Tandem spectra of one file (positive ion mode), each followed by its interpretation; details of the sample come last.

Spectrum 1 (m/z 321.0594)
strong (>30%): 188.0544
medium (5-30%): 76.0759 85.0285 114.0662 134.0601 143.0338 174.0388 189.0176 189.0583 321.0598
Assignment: Precursor loses C5H8O4 to 189.0176. By mass alone: 114.0662 C4H8N3O+, 85.0285 C4H5O2+, 76.0759 C3H10NO+. No confident formula. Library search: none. Observed at 0.5 min.

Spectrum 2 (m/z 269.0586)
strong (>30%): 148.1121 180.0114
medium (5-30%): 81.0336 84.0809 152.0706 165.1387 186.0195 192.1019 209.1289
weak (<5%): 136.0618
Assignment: By mass alone: 152.0706 C8H10NO2+, 84.0809 C5H10N+, 81.0336 C5H5O+. No confident formula. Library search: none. Observed at 0.5 min.

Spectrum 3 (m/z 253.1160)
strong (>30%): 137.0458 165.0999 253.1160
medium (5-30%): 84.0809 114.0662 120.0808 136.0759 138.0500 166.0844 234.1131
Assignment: C10H18N2NaO4+; most likely C10H18N2O4 as [M+Na]+. No structure assigned. Observed at 0.5 min.

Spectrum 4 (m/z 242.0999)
strong (>30%): 242.0999 [precursor]
medium (5-30%): 61.0401 112.0369 [C3H7NNaO2+] 153.0524 [C6H10NaO3+ (C3H7NO2 lost)] 224.0893 [C9H15NNaO4+ (H2O lost)]
weak (<5%): 84.0810 [C5H10N+] 100.0756 [C5H10NO+] 128.0454 169.1335 171.0631 [C6H12NaO4+ (C3H5NO lost)]
Assignment: Likely pantothenic acid, CC(C)(CO)C(O)C(=O)NCCC(=O)O or a close isomer (C9H17NO5, [M+Na]+). Observed at 0.5 min.
Structure candidates for C9H17NO5 [M+Na]+, most likely first: pantothenic acid, CC(C)(CO)C(O)C(=O)NCCC(=O)O: 40% | something else: 60%

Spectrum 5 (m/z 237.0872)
strong (>30%): 94.0652 [C6H8N+] 113.0597 [C6H9O2+] 132.9873 136.0757 [C8H10NO+] 137.0599 [C8H9O2+] 146.0601 [C9H8NO+ (C2H5NO3 lost)] 150.0551 [C8H8NO2+ (piece *C(=O)c1ccccc1NC=O)] 159.0653 [C7H11O4+ (C4H2N2 lost)] 174.0551 [C10H8NO2+ (CH5NO2 lost)] 192.0655 [C10H10NO3+ (CH3NO lost)]
Assignment: [M+H]+ of C11H12N2O4, probably Formylkynurenine, NC(CC(=O)c1ccccc1NC=O)C(=O)O. Observed at 0.5 min.
Structure candidates for C11H12N2O4 [M+H]+, most likely first: Formylkynurenine, NC(CC(=O)c1ccccc1NC=O)C(=O)O: 79% | 4-(2-aminophenyl)-2-formamido-4-oxobutanoic acid, Nc1ccccc1C(=O)CC(NC=O)C(=O)O: 7% | something else: 14%

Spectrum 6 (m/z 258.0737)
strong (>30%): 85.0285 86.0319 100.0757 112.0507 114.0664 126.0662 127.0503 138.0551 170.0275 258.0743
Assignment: Ion formula probably C12H13NNaO4+. Another ion of the same compound would help confirm this. Observed at 0.5 min.

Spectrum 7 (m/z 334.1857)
strong (>30%): 85.0285 [C4H5O2+] 137.0598 [C8H9O2+] 202.0699 334.1857 [precursor]
medium (5-30%): 60.0812 [C3H10N+] 109.0648 [C7H9O+] 113.0597 [C6H9O2+] 114.0663 155.0703 [C8H11O3+] 173.0810 [C8H13O4+]
Assignment: Ion formula C15H28NO7+; adduct and structure open. Observed at 0.5 min.

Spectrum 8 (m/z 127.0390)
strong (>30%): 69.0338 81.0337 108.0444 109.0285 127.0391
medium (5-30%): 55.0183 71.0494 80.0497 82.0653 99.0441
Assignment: Precursor loses H2O to 109.0285, CO to 99.0441, CH2O2 to 81.0337. By mass alone: 109.0285 C6H5O2+, 99.0441 C5H7O2+, 81.0337 C5H5O+, 71.0494 C4H7O+, 69.0338 C4H5O+, 55.0183 C3H3O+. No confident formula. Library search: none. Observed at 0.6 min.

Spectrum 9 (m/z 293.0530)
strong (>30%): 84.0809 [C5H10N+]
medium (5-30%): 85.0285 [C4H5O2+] 107.0492 [C7H7O+] 114.0664 135.0441 [C8H7O2+] 153.0547 [C8H9O3+] 161.0711 [C9H9N2O+] 171.0655 [C8H11O4+] 233.0910 293.0532 [precursor]
Assignment: C11H14KN2O5+; most likely C11H14N2O5 as [M+K]+. No structure assigned. Likely class: Carboxylic acids and derivatives. Another ion of the same compound would help confirm this. Observed at 0.6 min.

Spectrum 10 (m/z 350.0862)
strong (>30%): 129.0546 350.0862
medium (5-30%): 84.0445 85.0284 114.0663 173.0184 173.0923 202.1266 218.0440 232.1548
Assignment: Precursor loses C5H8O4 to 218.0440. By mass alone: 173.0923 C7H13N2O3+, 129.0546 C6H9O3+, 114.0663 C4H8N3O+, 85.0284 C4H5O2+, 84.0445 C4H6NO+. Commonly read as 84.0445 (glutamate or glutamine fragment), though other structures fit. No confident formula. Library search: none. Observed at 0.6 min.

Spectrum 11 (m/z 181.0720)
strong (>30%): 181.0721 [precursor]
medium (5-30%): 105.0335 137.0822 [C6H9N4+ (CO2 lost)] 138.0662 [C6H8N3O+ (HNCO lost)]
weak (<5%): 85.0285 [C4H5O2+ (C3H4N4 lost)] 106.0368 108.0556 [C5H6N3+ (C2H3NO2 lost)] 110.0713 [C5H8N3+ (C2HNO2 lost)] 135.0665 [C6H7N4+ (CH2O2 lost)] 163.0614 [C7H7N4O+ (H2O lost)]
Assignment: Ion formula C7H9N4O2+; adduct and structure open. Observed at 0.6 min.

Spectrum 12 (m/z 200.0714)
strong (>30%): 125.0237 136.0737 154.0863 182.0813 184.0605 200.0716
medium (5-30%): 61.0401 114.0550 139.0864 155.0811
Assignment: Ion formula C7H15NNaO2S+; adduct and structure open. Another ion of the same compound would help confirm this. Some main peaks are unassigned, so the spectrum may be mixed. Observed at 0.6 min.

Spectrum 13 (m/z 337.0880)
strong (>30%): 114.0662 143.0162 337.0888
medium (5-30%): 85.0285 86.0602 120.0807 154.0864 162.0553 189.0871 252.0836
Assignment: Ion formula probably C14H18NaO8+. Another ion of the same compound would help confirm this. Observed at 0.6 min.

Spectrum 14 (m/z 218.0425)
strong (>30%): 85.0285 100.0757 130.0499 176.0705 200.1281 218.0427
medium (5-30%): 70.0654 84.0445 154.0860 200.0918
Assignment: By mass alone: 130.0499 C5H8NO3+, 85.0285 C4H5O2+, 84.0445 C4H6NO+. Commonly read as 84.0445 (glutamate or glutamine fragment), though other structures fit. No confident formula. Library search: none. Observed at 0.6 min.

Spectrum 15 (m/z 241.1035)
strong (>30%): 61.0401
medium (5-30%): 114.0664 162.0551 224.0902 241.1005 [precursor]
weak (<5%): 84.0809 [C5H10N+] 85.0284 [C4H5O2+] 127.0394 [C6H7O3+] 181.0724
Assignment: Ion formula probably C7H17N2O7+. Another ion of the same compound would help confirm this. Observed at 0.6 min.

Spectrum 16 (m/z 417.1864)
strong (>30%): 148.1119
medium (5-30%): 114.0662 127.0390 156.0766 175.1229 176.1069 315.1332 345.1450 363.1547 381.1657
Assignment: Precursor loses 2 H2O to 381.1657, 3 H2O to 363.1547. By mass alone: 156.0766 C6H10N3O2+, 148.1119 C10H14N+, 127.0390 C6H7O3+, 114.0662 C4H8N3O+. No confident formula. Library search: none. Observed at 0.6 min.

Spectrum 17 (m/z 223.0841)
strong (>30%): 61.0400 120.0807 [C8H10N+]
medium (5-30%): 85.0285 [C4H5O2+] 97.0284 [C5H5O2+] 123.0803 [C8H11O+] 160.1120 176.1068 178.1225 181.0719 223.0844 [precursor]
Assignment: [M+K]+ of C9H16N2O2; best candidate, uncertain: N-[3-(2-oxopyrrolidin-1-yl)propyl]acetamide, CC(=O)NCCCN1CCCC1=O. Another ion of the same compound would help confirm this. Observed at 0.6 min.

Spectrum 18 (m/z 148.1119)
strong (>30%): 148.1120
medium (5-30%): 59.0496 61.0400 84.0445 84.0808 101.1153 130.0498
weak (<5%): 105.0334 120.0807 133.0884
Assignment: Ion formula C10H14N+; adduct and structure open. A better scan would help confirm this. Observed at 0.6 min.

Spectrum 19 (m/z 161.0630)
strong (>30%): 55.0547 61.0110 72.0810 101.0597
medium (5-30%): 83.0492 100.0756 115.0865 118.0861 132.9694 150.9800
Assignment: Ion formula C7H13O2S+; adduct and structure open. Another ion of the same compound would help confirm this. Some main peaks are unassigned, so the spectrum may be mixed. Observed at 0.7 min.

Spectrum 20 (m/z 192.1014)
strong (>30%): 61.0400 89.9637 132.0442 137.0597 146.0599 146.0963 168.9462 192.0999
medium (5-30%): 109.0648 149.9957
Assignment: Precursor loses CH2O2 to 146.0963, C2H6O to 146.0599. Tentative formulas, best first: C11H14NO2+ (score 0.52, explains 45%). If right, neutral C11H13NO2, [M+H]+. Assuming C11H14NO2+: main product ions: 146.0963 C10H12N+, 146.0599 C9H8NO+, 137.0597 C8H9O2+, 132.0442 C8H6NO+, 109.0648 C7H9O+. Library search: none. Observed at 0.7 min.

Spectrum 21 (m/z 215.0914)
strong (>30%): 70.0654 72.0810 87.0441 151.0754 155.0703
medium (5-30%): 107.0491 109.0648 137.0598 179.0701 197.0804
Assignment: Precursor loses H2O to 197.0804, 2 H2O to 179.0701, C2H4O2 to 155.0703, CH2O2 + H2O to 151.0754. By mass alone: 155.0703 C8H11O3+, 109.0648 C7H9O+, 107.0491 C7H7O+, 87.0441 C4H7O2+, 72.0810 C4H10N+, 70.0654 C4H8N+. Commonly read as 70.0654 (proline immonium), though other structures fit. No confident formula. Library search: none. Observed at 0.7 min.

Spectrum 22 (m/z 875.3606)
strong (>30%): 126.0549 [C6H8NO2+] 186.0761 [C8H12NO4+] 204.0866 [C8H14NO5+] 219.1339 [C9H19N2O4+]
medium (5-30%): 60.0448 [C2H6NO+] 84.0444 [C4H6NO+] 132.1018 [C6H14NO2+] 138.0549 [C7H8NO2+] 144.0655 [C6H10NO3+] 274.0915 [C11H16NO7+]
Assignment: Ion formula probably C34H59N4O22+. Observed at 0.7 min.

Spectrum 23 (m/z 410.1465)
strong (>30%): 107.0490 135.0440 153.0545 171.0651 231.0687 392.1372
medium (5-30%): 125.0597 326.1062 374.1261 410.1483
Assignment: Precursor loses H2O to 392.1372, 2 H2O to 374.1261. By mass alone: 153.0545 C8H9O3+, 125.0597 C7H9O2+, 107.0490 C7H7O+. Tentative formulas, best first: C16H28NO9S+ (score 0.36, explains 93%). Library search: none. Observed at 0.7 min.

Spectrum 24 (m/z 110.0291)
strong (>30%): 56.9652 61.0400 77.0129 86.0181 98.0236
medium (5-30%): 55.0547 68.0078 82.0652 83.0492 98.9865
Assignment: No confident formula. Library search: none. Observed at 0.7 min.

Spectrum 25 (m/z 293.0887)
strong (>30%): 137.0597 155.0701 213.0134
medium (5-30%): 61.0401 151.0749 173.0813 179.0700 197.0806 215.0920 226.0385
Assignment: By mass alone: 155.0701 C8H11O3+. No confident formula. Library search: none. Observed at 0.7 min.

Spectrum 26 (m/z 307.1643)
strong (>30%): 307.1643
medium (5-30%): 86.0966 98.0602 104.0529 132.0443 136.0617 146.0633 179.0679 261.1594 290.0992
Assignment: Ion formula probably C16H23N2O4+. A better scan would help confirm this. Observed at 0.7 min.

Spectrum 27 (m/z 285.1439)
strong (>30%): 84.0445 [C4H6NO+] 97.0647 [C6H9O+] 100.0757 [C5H10NO+] 110.0713 111.0804 [C7H11O+] 130.0499 [C5H8NO3+] 156.0768 156.1020 [C8H14NO2+] 169.1336 [C9H17N2O+]
medium (5-30%): 211.1075 [C10H15N2O3+ (C3H6O2 lost)]
Assignment: Ion formula probably C13H21N2O5+. Observed at 0.7 min.

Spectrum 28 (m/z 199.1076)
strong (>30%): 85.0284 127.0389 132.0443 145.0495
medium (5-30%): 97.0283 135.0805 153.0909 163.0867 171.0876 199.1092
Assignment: Precursor loses 2 H2O to 163.0867. By mass alone: 171.0876 C6H11N4O2+, 135.0805 C9H11O+, 127.0389 C6H7O3+, 97.0283 C5H5O2+, 85.0284 C4H5O2+. No confident formula. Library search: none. Observed at 0.7 min.

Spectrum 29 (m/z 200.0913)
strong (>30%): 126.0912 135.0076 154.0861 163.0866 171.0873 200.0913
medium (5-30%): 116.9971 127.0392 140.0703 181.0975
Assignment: Ion formula C9H14NO4+; adduct and structure open. Observed at 0.7 min.

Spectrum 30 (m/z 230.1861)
strong (>30%): 125.1073 [C7H13N2+] 126.0912 [C7H12NO+] 185.1283 [C9H17N2O2+ (C2H7N lost)]
medium (5-30%): 70.0654 [C4H8N+] 86.0964 [C5H12N+] 100.0756 [C5H10NO+] 116.0705 [C5H10NO2+] 130.0498 143.1178 [C7H15N2O+ (C4H9NO lost)] 147.0763
Assignment: Ion formula probably C11H24N3O2+. Observed at 0.7 min.

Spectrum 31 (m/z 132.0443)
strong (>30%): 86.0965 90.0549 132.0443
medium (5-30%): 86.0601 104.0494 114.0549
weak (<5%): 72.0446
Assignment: Ion formula C8H6NO+; adduct and structure open. Another ion of the same compound would help confirm this. Observed at 0.7 min.

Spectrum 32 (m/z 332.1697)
strong (>30%): 85.0285 [C4H5O2+] 129.0545 [C6H9O3+] 213.0757 [C10H13O5+] 332.1708 [precursor]
medium (5-30%): 60.0812 [C3H10N+] 111.0440 [C6H7O2+] 155.0678 171.0653 [C8H11O4+] 248.9739 255.0859 [C12H15O6+ (C3H11NO lost)]
Assignment: Likely the lipid CAR 8:2;O3 (C15H25NO7, [M+H]+). Observed at 0.7 min.

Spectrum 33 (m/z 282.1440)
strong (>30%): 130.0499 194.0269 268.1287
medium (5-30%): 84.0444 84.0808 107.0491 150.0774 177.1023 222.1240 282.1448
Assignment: Precursor loses C2H4O2 to 222.1240. By mass alone: 150.0774 C6H8N5+, 130.0499 C5H8NO3+, 107.0491 C7H7O+, 84.0808 C5H10N+, 84.0444 C4H6NO+. Commonly read as 84.0808 (lysine or pipecolate immonium), 84.0444 (glutamate or glutamine fragment), though other structures fit. No confident formula. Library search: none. Observed at 0.7 min.

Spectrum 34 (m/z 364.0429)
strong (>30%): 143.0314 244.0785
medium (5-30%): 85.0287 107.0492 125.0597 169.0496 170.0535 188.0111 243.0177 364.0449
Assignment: Ion formula probably C14H15KNO8+. Another ion of the same compound would help confirm this. Observed at 0.7 min.

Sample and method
Organism: Homo sapiens
Acquired on: Q Exactive
Material: urine
Method: C18 RP-UHPLC, positive mode, Q Exactive
Data set: IIN - Seed Urine Data
